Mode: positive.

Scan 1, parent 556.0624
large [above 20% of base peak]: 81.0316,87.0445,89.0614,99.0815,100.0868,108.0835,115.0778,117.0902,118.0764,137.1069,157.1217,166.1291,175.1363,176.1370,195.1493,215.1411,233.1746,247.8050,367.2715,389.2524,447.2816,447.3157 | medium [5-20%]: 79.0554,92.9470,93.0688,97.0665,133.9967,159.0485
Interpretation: Tentative composition C22H18Cl2F6N3O3+. A better scan would help confirm this. tR 534 s.

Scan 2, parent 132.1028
large [above 20% of base peak]: 86.0973 [C5H12N+],132.1001 | medium [5-20%]: 85.9952,87.0879,98.0064,100.0005,109.0205,112.0115,116.9710,121.9642,124.9659
Interpretation: Tentative composition C6H14NO2+. tR 533 s.
Ranked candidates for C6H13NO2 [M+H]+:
- 0.18 Leucine, CC(C)CC(N)C(=O)O
- 0.82 not listed

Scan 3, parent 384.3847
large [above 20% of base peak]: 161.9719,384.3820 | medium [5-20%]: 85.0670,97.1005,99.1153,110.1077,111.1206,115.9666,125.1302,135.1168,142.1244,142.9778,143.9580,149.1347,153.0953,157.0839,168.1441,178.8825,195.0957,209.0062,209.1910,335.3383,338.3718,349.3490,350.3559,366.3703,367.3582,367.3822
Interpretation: Neutral losses: NH3 to 367.3582. Fragments with one fitting formula: 135.1168 C10H15+. Formula: undetermined. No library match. tR 530 s.

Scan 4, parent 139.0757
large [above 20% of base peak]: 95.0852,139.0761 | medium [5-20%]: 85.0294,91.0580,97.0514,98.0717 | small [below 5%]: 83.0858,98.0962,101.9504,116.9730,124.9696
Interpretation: Composition C8H11O2+; not identified further. tR 527 s.

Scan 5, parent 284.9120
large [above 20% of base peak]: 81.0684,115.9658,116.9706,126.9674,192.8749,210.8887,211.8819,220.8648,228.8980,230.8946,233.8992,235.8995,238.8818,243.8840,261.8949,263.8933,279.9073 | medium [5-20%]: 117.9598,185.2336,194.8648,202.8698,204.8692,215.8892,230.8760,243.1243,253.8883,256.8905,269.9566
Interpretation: Likely inorganic or metal-containing ion. tR 529 s.

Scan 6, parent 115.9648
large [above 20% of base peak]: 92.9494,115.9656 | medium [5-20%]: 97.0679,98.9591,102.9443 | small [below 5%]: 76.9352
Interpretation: Likely inorganic or metal-containing ion. tR 534 s.

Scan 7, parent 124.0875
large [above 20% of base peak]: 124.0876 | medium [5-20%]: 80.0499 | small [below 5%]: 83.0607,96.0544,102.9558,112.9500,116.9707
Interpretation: Tentative composition C6H10N3+. tR 527 s.

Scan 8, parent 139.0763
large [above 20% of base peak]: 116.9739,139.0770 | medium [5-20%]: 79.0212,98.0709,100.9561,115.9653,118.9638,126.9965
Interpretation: Tentative composition C8H11O2+. A better scan would help confirm this. tR 530 s.

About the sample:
Organism: Homo sapiens
Acquired on: maXis
This injection: extract: 90% EtOH; treatment: antibiotic use within <6 months; clinical group: born by C-section; material: stool
Title: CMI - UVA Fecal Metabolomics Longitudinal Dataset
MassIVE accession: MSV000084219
